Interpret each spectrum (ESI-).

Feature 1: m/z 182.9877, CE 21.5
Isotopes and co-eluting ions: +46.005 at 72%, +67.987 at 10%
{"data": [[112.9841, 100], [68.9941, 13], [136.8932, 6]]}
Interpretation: Likely inorganic or metal-containing ion. A better scan would help confirm this. RT = 24.3 min

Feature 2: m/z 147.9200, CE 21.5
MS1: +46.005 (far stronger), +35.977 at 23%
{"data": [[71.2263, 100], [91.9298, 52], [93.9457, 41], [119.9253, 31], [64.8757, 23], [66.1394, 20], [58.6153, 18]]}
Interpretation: Likely inorganic or metal-containing ion. A better scan would help confirm this. RT = 24.3 min

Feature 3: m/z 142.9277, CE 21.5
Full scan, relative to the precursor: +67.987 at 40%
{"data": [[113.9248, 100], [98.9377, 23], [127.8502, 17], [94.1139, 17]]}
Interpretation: Likely inorganic or metal-containing ion. RT = 24.3 min

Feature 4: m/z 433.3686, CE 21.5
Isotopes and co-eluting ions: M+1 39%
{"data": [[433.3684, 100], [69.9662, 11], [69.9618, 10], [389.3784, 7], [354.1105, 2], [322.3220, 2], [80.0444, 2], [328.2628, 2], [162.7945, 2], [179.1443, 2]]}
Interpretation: Tentative composition C28H49O3-. RT = 24.3 min

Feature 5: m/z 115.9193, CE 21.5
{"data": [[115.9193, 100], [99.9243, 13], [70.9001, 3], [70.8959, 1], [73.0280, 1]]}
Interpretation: Likely inorganic or metal-containing ion. A better scan would help confirm this. RT = 24.3 min

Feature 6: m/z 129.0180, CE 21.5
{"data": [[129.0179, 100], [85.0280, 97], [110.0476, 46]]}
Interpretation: Likely inorganic or metal-containing ion. A better scan would help confirm this. The spectrum may be mixed. RT = 24.3 min

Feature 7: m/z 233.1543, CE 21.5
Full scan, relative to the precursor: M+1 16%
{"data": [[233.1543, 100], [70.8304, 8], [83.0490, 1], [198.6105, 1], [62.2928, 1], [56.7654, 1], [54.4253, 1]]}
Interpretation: Likely inorganic or metal-containing ion. A better scan would help confirm this. RT = 24.4 min

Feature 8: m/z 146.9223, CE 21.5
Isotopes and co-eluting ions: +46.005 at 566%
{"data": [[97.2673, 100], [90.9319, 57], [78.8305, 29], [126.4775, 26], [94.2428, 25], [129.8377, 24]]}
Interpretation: Likely inorganic or metal-containing ion. A better scan would help confirm this. RT = 24.4 min

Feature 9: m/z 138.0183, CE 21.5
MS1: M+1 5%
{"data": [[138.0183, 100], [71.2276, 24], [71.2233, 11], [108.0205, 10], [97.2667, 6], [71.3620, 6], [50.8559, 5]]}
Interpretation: Likely inorganic or metal-containing ion. A better scan would help confirm this. RT = 24.4 min

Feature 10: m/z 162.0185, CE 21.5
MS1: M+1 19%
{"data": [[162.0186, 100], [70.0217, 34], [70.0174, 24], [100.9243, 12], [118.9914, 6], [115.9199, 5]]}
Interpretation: Likely inorganic or metal-containing ion. A better scan would help confirm this. RT = 24.4 min

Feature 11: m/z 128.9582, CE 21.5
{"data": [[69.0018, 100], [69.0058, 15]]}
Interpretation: Likely inorganic or metal-containing ion. A better scan would help confirm this. The spectrum may be mixed. RT = 24.4 min

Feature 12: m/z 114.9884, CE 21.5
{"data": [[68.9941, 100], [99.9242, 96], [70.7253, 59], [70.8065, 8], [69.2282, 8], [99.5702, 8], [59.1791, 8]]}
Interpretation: Likely inorganic or metal-containing ion. A better scan would help confirm this. The spectrum may be mixed. RT = 24.4 min

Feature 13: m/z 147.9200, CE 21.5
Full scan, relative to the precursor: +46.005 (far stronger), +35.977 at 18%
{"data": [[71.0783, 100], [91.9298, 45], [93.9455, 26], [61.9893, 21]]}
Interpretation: Likely inorganic or metal-containing ion. A better scan would help confirm this. RT = 24.4 min

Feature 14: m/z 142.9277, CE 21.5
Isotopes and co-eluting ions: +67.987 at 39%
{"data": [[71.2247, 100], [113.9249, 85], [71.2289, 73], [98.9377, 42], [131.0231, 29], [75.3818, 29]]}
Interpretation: Likely inorganic or metal-containing ion. A better scan would help confirm this. RT = 24.4 min

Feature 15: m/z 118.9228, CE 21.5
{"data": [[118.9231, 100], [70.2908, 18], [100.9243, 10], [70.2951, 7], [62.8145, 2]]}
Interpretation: Likely inorganic or metal-containing ion. A better scan would help confirm this. The spectrum may be mixed. RT = 24.5 min

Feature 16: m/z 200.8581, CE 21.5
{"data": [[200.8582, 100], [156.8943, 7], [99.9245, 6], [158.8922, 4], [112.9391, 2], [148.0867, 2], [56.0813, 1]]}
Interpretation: Likely inorganic or metal-containing ion. RT = 24.5 min

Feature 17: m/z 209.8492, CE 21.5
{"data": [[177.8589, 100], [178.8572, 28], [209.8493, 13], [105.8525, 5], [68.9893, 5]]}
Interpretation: Likely inorganic or metal-containing ion. RT = 24.5 min

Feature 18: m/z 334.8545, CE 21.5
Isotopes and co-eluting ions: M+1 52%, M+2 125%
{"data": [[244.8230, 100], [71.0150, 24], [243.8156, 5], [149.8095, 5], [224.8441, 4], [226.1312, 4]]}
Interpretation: Likely inorganic or metal-containing ion. A better scan would help confirm this. RT = 24.5 min

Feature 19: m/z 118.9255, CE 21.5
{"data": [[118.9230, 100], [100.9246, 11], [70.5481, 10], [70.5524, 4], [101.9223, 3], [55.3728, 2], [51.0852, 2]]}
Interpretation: Likely inorganic or metal-containing ion. A better scan would help confirm this. The spectrum may be mixed. RT = 24.5 min

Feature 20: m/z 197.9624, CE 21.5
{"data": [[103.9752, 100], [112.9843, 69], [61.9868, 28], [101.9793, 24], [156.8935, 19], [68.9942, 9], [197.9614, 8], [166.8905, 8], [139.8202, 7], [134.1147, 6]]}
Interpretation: Likely inorganic or metal-containing ion. RT = 24.5 min

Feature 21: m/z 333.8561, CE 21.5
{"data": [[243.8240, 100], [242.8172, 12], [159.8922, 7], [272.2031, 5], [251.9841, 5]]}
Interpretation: Likely inorganic or metal-containing ion. A better scan would help confirm this. RT = 24.5 min

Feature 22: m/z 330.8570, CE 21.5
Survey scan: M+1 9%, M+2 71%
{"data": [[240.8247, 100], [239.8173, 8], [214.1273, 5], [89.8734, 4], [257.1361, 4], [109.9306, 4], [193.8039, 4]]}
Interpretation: Likely inorganic or metal-containing ion. RT = 24.5 min

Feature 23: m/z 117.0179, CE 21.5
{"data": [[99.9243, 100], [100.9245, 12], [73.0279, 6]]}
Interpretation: Likely inorganic or metal-containing ion. The spectrum may be mixed. RT = 24.5 min

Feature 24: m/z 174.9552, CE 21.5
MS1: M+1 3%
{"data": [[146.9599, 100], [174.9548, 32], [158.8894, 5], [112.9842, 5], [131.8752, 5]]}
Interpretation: Likely inorganic or metal-containing ion. RT = 24.6 min

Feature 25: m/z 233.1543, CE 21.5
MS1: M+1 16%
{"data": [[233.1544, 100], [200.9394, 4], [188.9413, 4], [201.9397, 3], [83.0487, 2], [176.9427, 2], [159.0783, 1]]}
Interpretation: Likely inorganic or metal-containing ion. A better scan would help confirm this. RT = 24.6 min

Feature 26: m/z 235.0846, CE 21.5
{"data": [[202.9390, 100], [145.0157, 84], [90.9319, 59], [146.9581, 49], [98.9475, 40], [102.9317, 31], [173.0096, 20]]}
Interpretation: Likely inorganic or metal-containing ion. A better scan would help confirm this. RT = 24.6 min

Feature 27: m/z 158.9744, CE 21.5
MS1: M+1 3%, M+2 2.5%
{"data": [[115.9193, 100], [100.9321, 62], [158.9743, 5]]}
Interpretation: Likely inorganic or metal-containing ion. RT = 24.6 min

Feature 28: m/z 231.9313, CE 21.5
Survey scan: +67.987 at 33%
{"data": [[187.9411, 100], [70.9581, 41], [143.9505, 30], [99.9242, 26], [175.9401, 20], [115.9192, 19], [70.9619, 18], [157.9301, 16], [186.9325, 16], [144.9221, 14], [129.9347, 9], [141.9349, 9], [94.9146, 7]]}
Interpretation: Likely inorganic or metal-containing ion. RT = 24.6 min

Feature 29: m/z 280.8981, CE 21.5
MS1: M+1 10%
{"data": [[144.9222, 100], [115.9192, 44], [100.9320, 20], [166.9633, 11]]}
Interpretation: Likely inorganic or metal-containing ion. RT = 24.6 min

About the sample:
Sample origin: Solanum lycopersicum
Acquired on: Thermo Q Exactive Plus Orbitrap
Study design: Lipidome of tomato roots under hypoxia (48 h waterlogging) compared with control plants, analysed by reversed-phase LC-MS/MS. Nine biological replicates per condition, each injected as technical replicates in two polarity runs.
Sample: treatment: hypoxia (48 h waterlogging); strain: Moneymaker; method: C30 reversed phase, negative mode; extract: isopropanol/chloroform/methanol lipid extraction; material: roots
Project: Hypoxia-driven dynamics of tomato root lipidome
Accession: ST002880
